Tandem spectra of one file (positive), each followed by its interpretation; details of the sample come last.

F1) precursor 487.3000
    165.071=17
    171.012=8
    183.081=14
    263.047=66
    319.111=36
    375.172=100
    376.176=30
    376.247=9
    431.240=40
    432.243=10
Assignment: C29H44O4P+; most likely C29H43O4P as [M+H]+. No structure assigned. A better scan would help confirm this. Estimated probability 0.76. Eluted at 398 s.
Candidates for C29H43O4P [M+H]+, with the chance of each: 32% CC(C)(C)c1cc2c(c(C(C)(C)C)c1)OP(=O)(O)Oc1c(cc(C(C)(C)C)cc1C(C)(C)C)C2; 68% other

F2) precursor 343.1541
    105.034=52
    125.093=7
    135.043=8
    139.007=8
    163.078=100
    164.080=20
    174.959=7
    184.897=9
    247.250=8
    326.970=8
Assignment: The ion is C20H23O5+. A better scan would help confirm this. Much of the strong signal is not assigned to this ion. Eluted at 399 s.

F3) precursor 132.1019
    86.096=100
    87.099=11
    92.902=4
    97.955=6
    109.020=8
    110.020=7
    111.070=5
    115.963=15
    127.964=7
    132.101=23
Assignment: Mass differences fit CH2O2 to 86.096. Tentatively Leucine, CC(C)CC(N)C(=O)O or a related isomer (C6H13NO2, [M+H]+). Class: Carboxylic acids and derivatives. A better scan would help confirm this. Estimated probability 0.59. Eluted at 423 s.
Candidates for C6H13NO2 [M+H]+, with the chance of each: 59% Leucine, CC(C)CC(N)C(=O)O; 5% Isoleucine, CCC(C)C(N)C(=O)O; 36% other

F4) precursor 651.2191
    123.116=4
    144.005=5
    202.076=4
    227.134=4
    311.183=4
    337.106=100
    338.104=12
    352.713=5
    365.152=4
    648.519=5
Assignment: The ion is C36H36NaO10+. A better scan would help confirm this. Estimated probability 0.92. Eluted at 407 s.

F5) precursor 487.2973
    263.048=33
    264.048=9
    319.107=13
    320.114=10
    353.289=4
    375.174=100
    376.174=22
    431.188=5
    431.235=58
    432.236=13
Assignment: Mass differences fit C4H8 to 431.235. C29H44O4P+; most likely C29H43O4P as [M+H]+. No structure assigned. A better scan would help confirm this. Estimated probability 0.76. Eluted at 399 s.
Candidates for C29H43O4P [M+H]+, with the chance of each: 32% CC(C)(C)c1cc2c(c(C(C)(C)C)c1)OP(=O)(O)Oc1c(cc(C(C)(C)C)cc1C(C)(C)C)C2; 68% other

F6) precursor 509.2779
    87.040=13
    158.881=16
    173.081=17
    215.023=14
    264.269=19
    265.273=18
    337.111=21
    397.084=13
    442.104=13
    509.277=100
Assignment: Best ion formula, uncertain: C29H43NaO4P+. Another ion of the same compound would help confirm this. Eluted at 402 s.

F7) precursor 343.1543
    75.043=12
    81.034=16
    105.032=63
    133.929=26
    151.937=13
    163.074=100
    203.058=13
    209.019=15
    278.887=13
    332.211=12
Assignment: The ion is C20H23O5+. Much of the strong signal is not assigned to this ion. Eluted at 403 s.

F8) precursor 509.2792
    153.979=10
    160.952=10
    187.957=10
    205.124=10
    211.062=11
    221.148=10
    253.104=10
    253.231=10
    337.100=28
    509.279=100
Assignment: Best ion formula, uncertain: C29H43NaO4P+. Another ion of the same compound would help confirm this. Eluted at 400 s.

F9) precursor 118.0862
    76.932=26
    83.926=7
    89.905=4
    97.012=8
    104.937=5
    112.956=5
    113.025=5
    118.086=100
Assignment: Best ion formula, uncertain: C5H12NO2+. A better scan would help confirm this. Eluted at 406 s.

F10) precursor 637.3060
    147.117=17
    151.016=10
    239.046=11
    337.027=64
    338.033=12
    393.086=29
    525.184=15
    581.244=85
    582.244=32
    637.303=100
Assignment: Mass differences fit C4H8 to 581.244. Best ion formula, uncertain: C33H51O8P2+. Estimated probability 0.58. Eluted at 422 s.
Candidates for C33H50O8P2 [M+H]+, with the chance of each: 47% CC(C)(C)c1ccc(OP2(=O)OCC3(CO2)COP(=O)(Oc2ccc(C(C)(C)C)cc2C(C)(C)C)OC3)c(C(C)(C)C)c1; 53% other

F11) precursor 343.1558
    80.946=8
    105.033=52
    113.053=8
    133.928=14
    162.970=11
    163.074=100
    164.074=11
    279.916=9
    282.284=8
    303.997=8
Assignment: The ion is C20H23O5+. A better scan would help confirm this. Eluted at 402 s.

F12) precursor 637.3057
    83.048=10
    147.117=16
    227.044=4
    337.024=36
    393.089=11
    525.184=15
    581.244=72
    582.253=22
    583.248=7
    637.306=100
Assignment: Mass differences fit C4H8 to 581.244. Fragment formulas: 581.244 C29H43O8P2+, 525.184 C25H35O8P2+, 393.089 C15H23O8P2+, 337.024 C11H15O8P2+, 147.117 C11H15+. Best ion formula, uncertain: C33H51O8P2+. Estimated probability 0.70. Eluted at 424 s.
Candidates for C33H50O8P2 [M+H]+, with the chance of each: 48% CC(C)(C)c1ccc(OP2(=O)OCC3(CO2)COP(=O)(Oc2ccc(C(C)(C)C)cc2C(C)(C)C)OC3)c(C(C)(C)C)c1; 52% other

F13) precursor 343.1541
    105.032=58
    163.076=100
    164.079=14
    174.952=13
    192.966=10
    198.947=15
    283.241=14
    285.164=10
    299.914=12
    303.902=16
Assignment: Likely Di(propylene glycol) dibenzoate, CC(COCC(C)OC(=O)c1ccccc1)OC(=O)c1ccccc1 or a close isomer (C20H22O5, [M+H]+). Eluted at 401 s.

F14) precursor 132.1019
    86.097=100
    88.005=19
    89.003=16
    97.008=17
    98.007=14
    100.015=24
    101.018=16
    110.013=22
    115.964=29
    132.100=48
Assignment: Mass differences fit CH2O2 to 86.097. The ion is C6H14NO2+. A better scan would help confirm this. Much of the strong signal is not assigned to this ion. Eluted at 425 s.

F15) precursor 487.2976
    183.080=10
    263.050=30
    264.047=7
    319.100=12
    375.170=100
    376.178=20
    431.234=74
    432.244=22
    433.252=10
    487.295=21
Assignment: Mass differences fit C4H8 to 431.234. Best ion formula, uncertain: C29H44O4P+. A better scan would help confirm this. Eluted at 400 s.

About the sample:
MS platform: maXis
Study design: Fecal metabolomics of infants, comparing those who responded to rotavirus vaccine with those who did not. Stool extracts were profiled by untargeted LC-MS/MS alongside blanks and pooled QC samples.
Run type: blank
Dataset: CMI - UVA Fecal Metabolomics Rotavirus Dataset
